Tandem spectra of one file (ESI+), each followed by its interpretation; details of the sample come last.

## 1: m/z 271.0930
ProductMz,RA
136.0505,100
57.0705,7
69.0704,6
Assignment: Possibly a dimer of the ion at 136.0505. Low-mass fragments fit 69.0704 C5H9+, 57.0705 C4H9+. Elutes at 38.6 min.

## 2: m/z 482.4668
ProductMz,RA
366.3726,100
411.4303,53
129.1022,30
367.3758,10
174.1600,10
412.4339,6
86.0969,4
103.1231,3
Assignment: Low-mass fragments fit 174.1600 C8H20N3O+, 129.1022 C6H13N2O+. Elutes at 38.3 min.

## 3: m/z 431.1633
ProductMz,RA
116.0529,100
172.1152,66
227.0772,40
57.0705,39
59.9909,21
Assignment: Ranked ion formulas (unconfirmed): C22H27N2O5S+ (score 0.15, explains 86%). Low-mass fragments fit 57.0705 C4H9+. Elutes at 40.0 min.

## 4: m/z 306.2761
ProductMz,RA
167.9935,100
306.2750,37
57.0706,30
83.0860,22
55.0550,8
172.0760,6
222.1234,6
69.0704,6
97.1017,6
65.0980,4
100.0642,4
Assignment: Low-mass fragments fit 97.1017 C7H13+, 83.0860 C6H11+, 69.0704 C5H9+. Elutes at 41.4 min.

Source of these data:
Source given for the study: environmental samples
Sample: method: carboxylic derivatization
Title: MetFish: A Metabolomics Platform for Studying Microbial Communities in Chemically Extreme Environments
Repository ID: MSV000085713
